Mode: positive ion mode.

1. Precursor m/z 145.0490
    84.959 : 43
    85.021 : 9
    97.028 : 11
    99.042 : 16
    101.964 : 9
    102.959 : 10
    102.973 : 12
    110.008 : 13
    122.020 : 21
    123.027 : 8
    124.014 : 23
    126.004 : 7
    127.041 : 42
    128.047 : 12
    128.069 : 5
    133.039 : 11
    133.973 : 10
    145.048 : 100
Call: Tentative composition C6H9O4+. Retention time: 4.7 min.

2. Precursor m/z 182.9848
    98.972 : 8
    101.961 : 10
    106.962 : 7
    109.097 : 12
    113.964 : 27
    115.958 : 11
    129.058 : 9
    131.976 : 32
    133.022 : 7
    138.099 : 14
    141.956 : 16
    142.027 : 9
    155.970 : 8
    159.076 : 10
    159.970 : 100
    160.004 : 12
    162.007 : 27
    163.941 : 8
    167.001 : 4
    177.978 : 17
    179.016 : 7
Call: Reads as inorganic or metal-containing ion. This scan alone may not settle the call. (p = 0.78). Retention time: 1.5 min.

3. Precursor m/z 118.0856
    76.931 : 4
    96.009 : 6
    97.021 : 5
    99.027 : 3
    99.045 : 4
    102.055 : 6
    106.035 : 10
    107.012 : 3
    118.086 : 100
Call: Tentative composition C5H12NO2+. Retention time: 4.1 min.

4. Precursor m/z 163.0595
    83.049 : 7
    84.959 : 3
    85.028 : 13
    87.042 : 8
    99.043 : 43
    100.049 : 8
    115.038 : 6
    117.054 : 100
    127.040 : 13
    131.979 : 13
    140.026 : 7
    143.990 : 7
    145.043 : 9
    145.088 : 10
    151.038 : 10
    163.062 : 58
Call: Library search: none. Formula candidates: C6H11O5+, score 0.91. The first would be C6H10O5 as [M+H]+. If C6H11O5+: main product ions: 127.040 C6H7O3+, 117.054 C5H9O3+, 115.038 C5H7O3+, 99.043 C5H7O2+, 85.028 C4H5O2+, 83.049 C5H7O+. Losses from the precursor: CH2O2 to 117.054, CH2O2 + H2O to 99.043. Retention time: 4.8 min.

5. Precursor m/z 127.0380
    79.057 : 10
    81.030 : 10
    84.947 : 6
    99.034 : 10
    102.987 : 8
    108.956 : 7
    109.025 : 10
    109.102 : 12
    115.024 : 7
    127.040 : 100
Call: Tentative composition C6H7O3+. Retention time: 1.4 min.

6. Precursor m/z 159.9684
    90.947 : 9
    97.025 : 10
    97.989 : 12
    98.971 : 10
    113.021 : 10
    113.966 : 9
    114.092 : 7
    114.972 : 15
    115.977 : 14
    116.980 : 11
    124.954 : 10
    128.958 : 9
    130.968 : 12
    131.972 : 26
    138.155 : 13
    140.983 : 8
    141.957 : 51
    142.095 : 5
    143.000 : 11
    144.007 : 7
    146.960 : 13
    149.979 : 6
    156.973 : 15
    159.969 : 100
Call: Reads as inorganic or metal-containing ion. This scan alone may not settle the call. (p = 0.76). Retention time: 0.7 min.

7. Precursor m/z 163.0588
    83.008 : 5
    83.051 : 17
    85.027 : 28 C4H5O2+ (C2H6O3 lost)
    99.045 : 41 C5H7O2+ (CH2O2 + H2O lost)
    103.987 : 7
    117.018 : 6 C4H5O4+ (C2H6O lost)
    117.054 : 100 C5H9O3+ (CH2O2 lost)
    118.052 : 6
    127.037 : 13
    127.075 : 6
    129.058 : 7
    134.014 : 6
    135.068 : 10
    139.989 : 10
    140.030 : 5
    145.049 : 15 C6H9O4+ (H2O lost)
    163.060 : 46 precursor
Call: Tentative composition C6H11O5+. Another ion of the same compound would help confirm this. (p = 0.77). Retention time: 3.2 min.

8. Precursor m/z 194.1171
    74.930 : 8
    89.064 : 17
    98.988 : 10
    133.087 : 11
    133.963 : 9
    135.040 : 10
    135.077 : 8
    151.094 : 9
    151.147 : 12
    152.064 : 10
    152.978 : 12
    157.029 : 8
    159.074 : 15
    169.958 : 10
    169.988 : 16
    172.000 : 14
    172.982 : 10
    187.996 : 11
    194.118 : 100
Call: Tentative composition C11H16NO2+. This scan alone may not settle the call. Retention time: 3.5 min.

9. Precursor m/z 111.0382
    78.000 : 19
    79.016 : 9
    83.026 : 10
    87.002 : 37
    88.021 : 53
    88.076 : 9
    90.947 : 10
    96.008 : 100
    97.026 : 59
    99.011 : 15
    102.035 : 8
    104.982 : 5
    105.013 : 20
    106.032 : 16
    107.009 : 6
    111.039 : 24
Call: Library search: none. No confident formula. Retention time: 0.3 min.

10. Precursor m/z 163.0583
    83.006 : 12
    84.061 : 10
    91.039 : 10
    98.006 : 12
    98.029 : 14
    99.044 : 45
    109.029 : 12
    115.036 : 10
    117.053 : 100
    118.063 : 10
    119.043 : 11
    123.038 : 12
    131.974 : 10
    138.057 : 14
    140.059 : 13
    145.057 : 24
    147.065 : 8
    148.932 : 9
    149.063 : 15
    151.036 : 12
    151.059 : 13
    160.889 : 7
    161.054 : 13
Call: Ion formula C6H11O5+; adduct and structure open. This scan alone may not settle the call. Retention time: 3.8 min.

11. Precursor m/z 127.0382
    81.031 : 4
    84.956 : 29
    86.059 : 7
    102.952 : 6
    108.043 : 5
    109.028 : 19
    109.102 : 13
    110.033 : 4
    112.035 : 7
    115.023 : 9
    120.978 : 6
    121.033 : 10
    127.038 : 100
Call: Tentative composition C6H7O3+. This scan alone may not settle the call. Retention time: 0.9 min.

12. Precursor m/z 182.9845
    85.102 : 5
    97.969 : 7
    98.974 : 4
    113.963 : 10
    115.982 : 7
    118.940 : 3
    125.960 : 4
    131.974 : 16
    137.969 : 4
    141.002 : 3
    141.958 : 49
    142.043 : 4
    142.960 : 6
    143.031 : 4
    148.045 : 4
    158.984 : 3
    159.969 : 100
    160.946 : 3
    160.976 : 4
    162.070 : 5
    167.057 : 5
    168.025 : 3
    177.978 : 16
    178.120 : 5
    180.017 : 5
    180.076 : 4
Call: Reads as inorganic or metal-containing ion. (p = 0.80). Retention time: 0.3 min.

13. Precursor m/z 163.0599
    84.963 : 7
    85.025 : 14
    97.027 : 9 C5H5O2+ (CH6O3 lost)
    99.045 : 41 C5H7O2+ (CH2O2 + H2O lost)
    103.043 : 9
    109.020 : 8
    117.055 : 100 C5H9O3+ (CH2O2 lost)
    118.041 : 13
    118.060 : 12
    127.039 : 34 C6H7O3+ (2 H2O lost)
    135.065 : 8 C5H11O4+ (CO lost)
    139.982 : 18
    143.997 : 6
    146.047 : 8
    147.176 : 11
    149.067 : 9
    160.075 : 13
    163.058 : 43 precursor
Call: Ion formula C6H11O5+; adduct and structure open. This scan alone may not settle the call. (p = 0.97). Retention time: 4.3 min.

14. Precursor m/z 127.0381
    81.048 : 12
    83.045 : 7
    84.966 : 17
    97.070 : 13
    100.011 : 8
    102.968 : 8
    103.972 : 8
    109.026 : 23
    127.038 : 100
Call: Tentative composition C6H7O3+. This scan alone may not settle the call. Retention time: 4.1 min.

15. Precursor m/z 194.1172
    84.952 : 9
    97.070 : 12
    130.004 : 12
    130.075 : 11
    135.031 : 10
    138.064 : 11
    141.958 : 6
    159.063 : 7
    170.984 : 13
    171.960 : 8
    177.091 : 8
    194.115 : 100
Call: Tentative composition C11H16NO2+. Retention time: 1.2 min.

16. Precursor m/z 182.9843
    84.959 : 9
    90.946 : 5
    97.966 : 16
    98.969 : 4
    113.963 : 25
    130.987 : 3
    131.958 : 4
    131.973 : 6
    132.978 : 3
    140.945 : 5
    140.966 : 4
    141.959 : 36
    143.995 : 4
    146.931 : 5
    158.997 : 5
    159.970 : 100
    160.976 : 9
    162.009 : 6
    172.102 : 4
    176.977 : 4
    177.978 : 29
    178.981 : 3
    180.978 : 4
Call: Reads as inorganic or metal-containing ion. (p = 0.80). Retention time: 0.7 min.

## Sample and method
Organism: Homo sapiens
Acquired on: maXis
Extract: ethyl acetate and methanol
Method: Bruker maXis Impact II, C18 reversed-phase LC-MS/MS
Clinical group: cystic fibrosis
Material: sputum
Data set: Longitudinal CF Sputum Samples
